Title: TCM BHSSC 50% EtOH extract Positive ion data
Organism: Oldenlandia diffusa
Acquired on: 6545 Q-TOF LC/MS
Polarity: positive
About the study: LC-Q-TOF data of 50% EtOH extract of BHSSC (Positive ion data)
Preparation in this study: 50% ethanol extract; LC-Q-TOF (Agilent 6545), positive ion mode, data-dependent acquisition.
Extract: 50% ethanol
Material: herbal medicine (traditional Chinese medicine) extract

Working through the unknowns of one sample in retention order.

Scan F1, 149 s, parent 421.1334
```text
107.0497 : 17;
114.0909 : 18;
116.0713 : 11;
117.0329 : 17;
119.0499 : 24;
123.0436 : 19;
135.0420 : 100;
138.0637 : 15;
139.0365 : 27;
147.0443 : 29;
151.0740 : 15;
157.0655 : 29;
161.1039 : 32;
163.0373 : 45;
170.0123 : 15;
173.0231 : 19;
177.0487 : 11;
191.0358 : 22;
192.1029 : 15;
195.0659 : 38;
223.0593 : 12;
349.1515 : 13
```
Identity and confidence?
Likely formula C17H24O12 ([M+H]+, ion C17H25O12+).

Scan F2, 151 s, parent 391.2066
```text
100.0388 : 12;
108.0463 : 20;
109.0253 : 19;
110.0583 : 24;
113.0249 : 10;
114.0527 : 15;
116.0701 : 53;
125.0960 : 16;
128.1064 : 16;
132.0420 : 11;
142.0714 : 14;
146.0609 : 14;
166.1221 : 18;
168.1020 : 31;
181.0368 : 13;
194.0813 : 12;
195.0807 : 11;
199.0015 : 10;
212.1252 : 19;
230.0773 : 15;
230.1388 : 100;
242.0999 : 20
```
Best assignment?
Low-mass fragments fit 116.0701 C5H10NO2+, 100.0388 C4H6NO2+.

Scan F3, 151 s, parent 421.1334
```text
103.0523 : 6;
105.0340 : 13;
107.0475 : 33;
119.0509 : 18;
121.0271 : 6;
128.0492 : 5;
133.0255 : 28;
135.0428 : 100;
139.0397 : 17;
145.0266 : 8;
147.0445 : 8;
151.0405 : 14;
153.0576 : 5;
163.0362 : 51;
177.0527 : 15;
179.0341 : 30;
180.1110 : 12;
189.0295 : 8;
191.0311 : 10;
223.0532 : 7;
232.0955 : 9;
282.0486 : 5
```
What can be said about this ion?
Tentative composition C17H25O12+.
Annotated peaks: 105.0340 = C7H5O+; 107.0475 = C7H7O+; 121.0271 = C7H5O2+; 135.0428 = C8H7O2+; 139.0397 = C7H7O3+; 145.0266 = C9H5O2+; 147.0445 = C9H7O2+; 177.0527 = C10H9O3+; 179.0341 = C9H7O4+
Ranked candidates for C17H24O12 [M+H]+: 0.15 10-Carboxyloganin, COC(=O)C1=COC(OC2OC(CO)C(O)C(O)C2O)C2C1CC(O)C2C(=O)O; 0.03 6beta,7beta-epoxy-8-epi-splendoside, COC(=O)C1=COC(OC2OC(CO)C(O)C(O)C2O)C2C1C1OC1C2(O)CO; 0.82 none of these

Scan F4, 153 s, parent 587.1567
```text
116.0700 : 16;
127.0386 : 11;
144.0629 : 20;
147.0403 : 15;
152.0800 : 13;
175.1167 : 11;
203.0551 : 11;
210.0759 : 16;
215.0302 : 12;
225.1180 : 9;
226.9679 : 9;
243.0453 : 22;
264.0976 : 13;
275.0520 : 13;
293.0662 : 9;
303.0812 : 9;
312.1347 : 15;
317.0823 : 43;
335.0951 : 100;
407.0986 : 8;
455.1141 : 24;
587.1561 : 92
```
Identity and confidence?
Tentative composition C23H32NaO16+.
Annotated peaks: 127.0386 = C6H7O3+; 147.0403 = C7H8NaO2+; 203.0551 = C8H11O6+; 215.0302 = C10H8NaO4+; 226.9679 = C4H3O11+; 293.0662 = C14H13O7+; 407.0986 = C12H23O15+; 455.1141 = C18H24NaO12+; 587.1561 = C23H32NaO16+ (precursor)

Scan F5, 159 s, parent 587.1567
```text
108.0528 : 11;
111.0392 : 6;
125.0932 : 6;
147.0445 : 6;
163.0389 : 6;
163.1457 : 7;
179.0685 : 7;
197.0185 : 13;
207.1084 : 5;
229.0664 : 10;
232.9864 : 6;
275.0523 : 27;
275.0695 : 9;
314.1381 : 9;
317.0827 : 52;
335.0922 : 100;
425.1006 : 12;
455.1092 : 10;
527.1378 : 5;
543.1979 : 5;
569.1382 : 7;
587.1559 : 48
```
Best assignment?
Likely formula C23H32O16 ([M+Na]+, ion C23H32NaO16+). This ion alone may not settle the call.
Annotated peaks: 125.0932 = C6H14NaO+; 147.0445 = C9H7O2+; 163.0389 = C9H7O3+; 197.0185 = C10H6NaO3+; 229.0664 = C8H14NaO6+; 275.0695 = C18H11O3+; 425.1006 = C17H22NaO11+; 587.1559 = C23H32NaO16+ (precursor)

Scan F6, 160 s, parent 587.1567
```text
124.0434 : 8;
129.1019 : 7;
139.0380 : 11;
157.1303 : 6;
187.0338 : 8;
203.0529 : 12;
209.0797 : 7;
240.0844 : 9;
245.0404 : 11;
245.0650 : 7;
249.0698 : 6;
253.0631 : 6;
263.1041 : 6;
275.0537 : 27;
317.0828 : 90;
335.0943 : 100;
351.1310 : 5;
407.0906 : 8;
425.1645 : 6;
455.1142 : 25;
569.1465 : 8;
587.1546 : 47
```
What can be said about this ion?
Tentative composition C23H32NaO16+. This ion alone may not settle the call.
Annotated peaks: 139.0380 = C7H7O3+; 209.0797 = C11H13O4+; 245.0404 = C11H10NaO5+; 245.0650 = C10H13O7+; 407.0906 = C17H20NaO10+; 455.1142 = C18H24NaO12+; 569.1465 = C23H30NaO15+ (H2O lost); 587.1546 = C23H32NaO16+ (precursor)

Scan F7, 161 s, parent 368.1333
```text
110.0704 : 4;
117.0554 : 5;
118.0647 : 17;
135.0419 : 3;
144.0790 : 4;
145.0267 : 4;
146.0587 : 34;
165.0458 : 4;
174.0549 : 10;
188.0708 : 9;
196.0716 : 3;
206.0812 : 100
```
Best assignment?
Tentative composition C17H22NO8+.
Annotated peaks: 117.0554 = C5H9O3+; 118.0647 = C8H8N+; 144.0790 = C10H10N+; 146.0587 = C9H8NO+; 174.0549 = C10H8NO2+; 188.0708 = C11H10NO2+; 206.0812 = C11H12NO3+

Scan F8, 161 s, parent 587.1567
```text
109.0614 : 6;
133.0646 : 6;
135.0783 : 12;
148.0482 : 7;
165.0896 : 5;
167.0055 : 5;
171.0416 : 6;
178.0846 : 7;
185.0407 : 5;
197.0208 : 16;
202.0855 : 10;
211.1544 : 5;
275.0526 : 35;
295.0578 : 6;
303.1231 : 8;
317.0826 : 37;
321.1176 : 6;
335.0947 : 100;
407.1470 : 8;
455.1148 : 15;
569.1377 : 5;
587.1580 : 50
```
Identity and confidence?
Likely formula C23H32O16 ([M+Na]+, ion C23H32NaO16+). This ion alone may not settle the call.
Annotated peaks: 109.0614 = C5H10NaO+; 133.0646 = C9H9O+; 135.0783 = C7H12NaO+; 165.0896 = C10H13O2+; 171.0416 = C9H8NaO2+; 185.0407 = C6H10NaO5+; 197.0208 = C10H6NaO3+; 303.1231 = C17H19O5+; 317.0826 = C11H18NaO9+; 321.1176 = C13H21O9+; 455.1148 = C18H24NaO12+; 587.1580 = C23H32NaO16+ (precursor)

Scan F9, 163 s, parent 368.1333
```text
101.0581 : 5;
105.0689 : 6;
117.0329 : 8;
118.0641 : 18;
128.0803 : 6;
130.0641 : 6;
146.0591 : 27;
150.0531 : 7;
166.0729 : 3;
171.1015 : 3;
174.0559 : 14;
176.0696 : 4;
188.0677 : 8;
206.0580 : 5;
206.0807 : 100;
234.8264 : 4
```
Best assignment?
Likely formula C17H21NO8 ([M+H]+, ion C17H22NO8+).
Annotated peaks: 101.0581 = C5H9O2+; 105.0689 = C8H9+; 117.0329 = C8H5O+; 118.0641 = C8H8N+; 130.0641 = C9H8N+; 146.0591 = C9H8NO+; 150.0531 = C8H8NO2+; 174.0559 = C10H8NO2+; 206.0580 = C14H8NO+; 206.0807 = C11H12NO3+

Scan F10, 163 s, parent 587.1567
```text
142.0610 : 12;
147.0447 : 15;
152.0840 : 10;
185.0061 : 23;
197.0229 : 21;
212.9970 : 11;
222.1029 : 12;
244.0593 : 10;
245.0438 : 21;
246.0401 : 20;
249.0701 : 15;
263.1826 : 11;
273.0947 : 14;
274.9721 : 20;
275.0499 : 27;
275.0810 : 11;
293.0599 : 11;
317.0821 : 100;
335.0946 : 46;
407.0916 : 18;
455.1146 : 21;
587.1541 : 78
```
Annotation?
Likely formula C23H32O16 ([M+Na]+, ion C23H32NaO16+). This ion alone may not settle the call.
Annotated peaks: 147.0447 = C9H7O2+; 245.0438 = C13H9O5+; 263.1826 = C13H27O5+; 407.0916 = C17H20NaO10+; 455.1146 = C18H24NaO12+; 587.1541 = C23H32NaO16+ (precursor)

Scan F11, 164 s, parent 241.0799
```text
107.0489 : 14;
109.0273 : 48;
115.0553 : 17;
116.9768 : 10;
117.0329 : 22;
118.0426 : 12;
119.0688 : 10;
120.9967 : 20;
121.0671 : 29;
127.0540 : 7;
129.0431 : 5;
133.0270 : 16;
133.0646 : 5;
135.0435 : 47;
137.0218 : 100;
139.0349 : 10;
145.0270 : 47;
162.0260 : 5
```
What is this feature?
Low-mass fragments fit 127.0540 C10H7+, 119.0688 C5H11O3+. Ranked ion formulas (unconfirmed): C10H13N2O5+ (74% of fragment height).

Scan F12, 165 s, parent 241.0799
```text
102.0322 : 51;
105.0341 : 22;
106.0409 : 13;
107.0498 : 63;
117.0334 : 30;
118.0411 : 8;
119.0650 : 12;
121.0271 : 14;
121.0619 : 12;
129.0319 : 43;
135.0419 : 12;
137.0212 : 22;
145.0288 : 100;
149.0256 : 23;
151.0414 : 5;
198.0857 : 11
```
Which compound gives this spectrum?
Ranked ion formulas (unconfirmed): C10H13N2O5+ (67% of fragment height).

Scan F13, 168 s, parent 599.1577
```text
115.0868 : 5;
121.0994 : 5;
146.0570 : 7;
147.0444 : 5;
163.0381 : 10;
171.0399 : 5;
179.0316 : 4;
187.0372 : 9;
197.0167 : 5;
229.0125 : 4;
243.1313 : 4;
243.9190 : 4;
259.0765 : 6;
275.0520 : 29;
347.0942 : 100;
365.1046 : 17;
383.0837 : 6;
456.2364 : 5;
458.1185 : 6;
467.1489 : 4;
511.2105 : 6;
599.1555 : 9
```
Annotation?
Tentative composition C24H32NaO16+.
Annotated peaks: 147.0444 = C9H7O2+; 163.0381 = C9H7O3+; 171.0399 = C9H8NaO2+; 179.0316 = C7H8NaO4+; 275.0520 = C12H12NaO6+; 383.0837 = C13H19O13+; 599.1555 = C24H32NaO16+ (precursor)

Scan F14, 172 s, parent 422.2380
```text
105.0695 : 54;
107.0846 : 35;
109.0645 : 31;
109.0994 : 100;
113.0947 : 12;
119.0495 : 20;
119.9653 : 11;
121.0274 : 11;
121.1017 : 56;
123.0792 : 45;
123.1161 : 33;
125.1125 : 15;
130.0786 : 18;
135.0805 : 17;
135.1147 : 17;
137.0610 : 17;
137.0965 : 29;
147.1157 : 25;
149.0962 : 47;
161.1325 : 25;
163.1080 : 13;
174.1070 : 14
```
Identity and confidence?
Low-mass fragments fit 161.1325 C12H17+, 137.0965 C9H13O+, 121.1017 C9H13+, 105.0695 C8H9+.

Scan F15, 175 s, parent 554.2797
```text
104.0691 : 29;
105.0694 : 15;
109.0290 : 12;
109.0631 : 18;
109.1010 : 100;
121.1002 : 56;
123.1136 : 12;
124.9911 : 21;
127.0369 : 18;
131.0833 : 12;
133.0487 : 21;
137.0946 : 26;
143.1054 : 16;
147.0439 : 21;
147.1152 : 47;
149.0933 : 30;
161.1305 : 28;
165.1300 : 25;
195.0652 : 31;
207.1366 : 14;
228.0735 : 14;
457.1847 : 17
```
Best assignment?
Low-mass fragments fit 109.1010 C8H13+, 109.0290 C6H5O2+, 105.0694 C8H9+, 104.0691 C4H10NO2+.
